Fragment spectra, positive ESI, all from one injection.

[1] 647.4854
strong (>30%): 209.114 [C10H18NaO3+] 211.056 407.274 518.392 559.396 [C32H56NaO6+ (C5H12O lost)] 560.399
medium (5-30%): 139.036 153.053 [C6H10NaO3+] 198.050 263.160 286.137 304.154 313.275 [C19H37O3+] 335.217 335.254 378.226 391.246 [C21H36NaO5+] 421.291 [C23H42NaO5+] 463.339 [C26H48NaO5+] 519.360 519.394 647.482 [C37H68NaO7+ (precursor)]
Result: Best ion formula, uncertain: C37H68NaO7+. tR 9.2 min.

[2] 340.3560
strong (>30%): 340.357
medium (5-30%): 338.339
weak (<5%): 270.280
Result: Best ion formula, uncertain: C22H46NO+. This scan alone may not settle the call. tR 9.2 min.

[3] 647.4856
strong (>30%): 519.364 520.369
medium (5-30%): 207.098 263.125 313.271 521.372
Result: No formula scored well. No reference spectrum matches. tR 9.2 min.

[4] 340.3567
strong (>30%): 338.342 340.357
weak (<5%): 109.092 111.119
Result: Best ion formula, uncertain: C22H46NO+. This scan alone may not settle the call. tR 9.2 min.

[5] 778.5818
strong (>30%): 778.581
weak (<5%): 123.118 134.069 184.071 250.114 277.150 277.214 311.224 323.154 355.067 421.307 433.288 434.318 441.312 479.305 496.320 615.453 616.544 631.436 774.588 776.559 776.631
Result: Fragments with one fitting formula: 123.118 C9H15+. No formula scored well. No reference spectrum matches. tR 9.3 min.

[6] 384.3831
strong (>30%): 267.269 [C18H35O+] 382.442
medium (5-30%): 109.101 [C8H13+] 268.272 282.314 [C19H40N+] 296.296 [C19H38NO+ (C5H12O lost)] 297.295 300.322 382.396
weak (<5%): 269.271 278.288 314.297 326.343 [C21H44NO+ (C3H6O lost)]
Result: Best ion formula, uncertain: C24H50NO2+. This scan alone may not settle the call. Estimated probability 0.85. tR 9.3 min.

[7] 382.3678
strong (>30%): 282.314 340.357 [C22H46NO+ (C2H2O lost)]
medium (5-30%): 102.093 267.277 283.321 284.331 [C19H42N+ (C5H6O2 lost)] 300.325 326.339 341.361 380.389
Result: Ion formula C24H48NO2+; adduct and structure open. This scan alone may not settle the call. Estimated probability 0.97. tR 9.3 min.

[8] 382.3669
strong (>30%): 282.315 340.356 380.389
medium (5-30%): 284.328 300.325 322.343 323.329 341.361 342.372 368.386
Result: Ion formula C24H48NO2+; adduct and structure open. This scan alone may not settle the call. tR 9.4 min.

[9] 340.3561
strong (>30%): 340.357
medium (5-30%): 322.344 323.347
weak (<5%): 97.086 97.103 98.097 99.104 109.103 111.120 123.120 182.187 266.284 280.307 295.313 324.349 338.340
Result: Ion formula C22H46NO+; adduct and structure open. This scan alone may not settle the call. tR 9.4 min.

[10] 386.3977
strong (>30%): 282.314 284.330 [C19H42N+] 300.325 [C19H42NO+ (C5H10O lost)]
medium (5-30%): 283.319 285.333 301.330 368.389 [C24H50NO+ (H2O lost)]
weak (<5%): 369.388 386.394
Result: C24H52NO2+; most likely C24H51NO2 as [M+H]+. No structure assigned. Estimated probability 0.72. tR 9.4 min.

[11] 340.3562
strong (>30%): 340.357 [C22H46NO+ (precursor)]
medium (5-30%): 322.346 [C22H44N+ (H2O lost)] 323.357 338.340
weak (<5%): 95.090 97.105 109.109 111.081 [C7H11O+] 111.119 114.095 121.100 137.135 139.116 144.147 182.187 190.041 196.209 201.125 204.018 207.221 226.213 338.299
Result: Best ion formula, uncertain: C22H46NO+. Estimated probability 0.89. tR 9.4 min.

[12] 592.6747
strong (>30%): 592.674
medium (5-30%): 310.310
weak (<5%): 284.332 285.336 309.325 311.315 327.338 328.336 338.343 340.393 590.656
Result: Best ion formula, uncertain: C41H86N+. tR 9.4 min.

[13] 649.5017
strong (>30%): 519.365 [C29H52NaO6+]
medium (5-30%): 207.098 [C10H16NaO3+] 253.102 263.125 [C13H20NaO4+] 313.277 333.201 341.391 375.248 471.308 520.368 521.368 549.309 551.332 560.402 647.720 649.507 [C37H70NaO7+ (precursor)]
weak (<5%): 335.209 337.224 [C16H33O7+] 419.237 493.251 495.255 646.726
Result: Best ion formula, uncertain: C37H70NaO7+. This scan alone may not settle the call. Estimated probability 0.74. tR 9.5 min.

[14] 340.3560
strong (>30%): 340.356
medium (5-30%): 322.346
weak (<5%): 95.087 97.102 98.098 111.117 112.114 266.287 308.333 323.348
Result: Neutral losses: H2O to 322.346. Tentative formulas, best first: C22H46NO+ (42% of fragment height). The first would be C22H45NO as [M+H]+. Assuming C22H46NO+: peaks explained: 322.346 C22H44N+, 308.333 C21H42N+, 111.117 C8H15+, 97.102 C7H13+. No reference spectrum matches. tR 9.5 min.

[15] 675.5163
strong (>30%): 545.381 [C31H54NaO6+]
medium (5-30%): 97.103 207.102 [C12H15O3+] 263.124 339.291 [C21H39O3+] 361.271 [C21H38NaO3+] 546.384 547.390 675.516 [C39H72NaO7+ (precursor)]
weak (<5%): 333.204 [C18H30NaO4+] 335.170
Result: Best ion formula, uncertain: C39H72NaO7+. Estimated probability 0.51. tR 9.5 min.

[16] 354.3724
strong (>30%): 354.372 [C23H48NO+ (precursor)]
weak (<5%): 102.093 336.363 [C23H46N+ (H2O lost)]
Result: Best ion formula, uncertain: C23H48NO+. This scan alone may not settle the call. Estimated probability 0.83. tR 9.6 min.

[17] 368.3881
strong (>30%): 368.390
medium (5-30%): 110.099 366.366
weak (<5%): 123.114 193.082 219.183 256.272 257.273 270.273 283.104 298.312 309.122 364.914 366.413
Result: Best ion formula, uncertain: C24H50NO+. This scan alone may not settle the call. tR 9.6 min.

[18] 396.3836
strong (>30%): 310.346 [C21H44N+ (C4H6O2 lost)] 394.403
medium (5-30%): 96.084 98.096 [C6H12N+] 109.091 119.082 135.964 146.104 185.129 198.183 213.158 282.317 [C19H40N+] 284.197 300.332 323.328 340.391 352.355 354.365 367.304 379.307 394.342 394.442
Result: Best ion formula, uncertain: C25H50NO2+. Estimated probability 0.84. tR 9.6 min.

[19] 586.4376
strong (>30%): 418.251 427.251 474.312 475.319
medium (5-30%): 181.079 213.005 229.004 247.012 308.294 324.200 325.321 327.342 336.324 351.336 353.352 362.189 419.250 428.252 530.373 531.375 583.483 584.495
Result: Best ion formula, uncertain: C36H61NO3P+. This scan alone may not settle the call. tR 9.7 min.

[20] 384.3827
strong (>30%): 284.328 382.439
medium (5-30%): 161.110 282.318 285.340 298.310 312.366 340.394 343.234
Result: Ion formula C24H50NO2+; adduct and structure open. This scan alone may not settle the call. Some main peaks are unassigned, so the spectrum may be mixed. tR 9.7 min.

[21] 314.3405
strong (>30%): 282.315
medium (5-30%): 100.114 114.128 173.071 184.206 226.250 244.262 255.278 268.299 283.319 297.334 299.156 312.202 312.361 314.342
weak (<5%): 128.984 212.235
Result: Neutral losses: CH4O to 282.315. Fragments with one fitting formula: 114.128 C7H16N+. Tentative formulas, best first: C20H44NO+ (29% of fragment height). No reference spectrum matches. tR 9.7 min.

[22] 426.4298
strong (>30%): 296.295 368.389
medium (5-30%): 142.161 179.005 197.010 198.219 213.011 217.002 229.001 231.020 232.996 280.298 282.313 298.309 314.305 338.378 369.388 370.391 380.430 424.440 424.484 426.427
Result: Tentative formulas, best first: C27H56NO2+ (36% of fragment height). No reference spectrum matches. tR 9.7 min.

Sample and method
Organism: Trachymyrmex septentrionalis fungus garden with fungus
Acquired on: maXis
Run details: extract: dichloromethane-methanol 2:1; strain: JKS1884; material: fungus garden; method: C18 reverse phase, ESI positive, maXis Q-TOF
Study: 3D Trachymyrmex septentrionalis fungus garden colonized with JKS1884 - deconstruction
Repository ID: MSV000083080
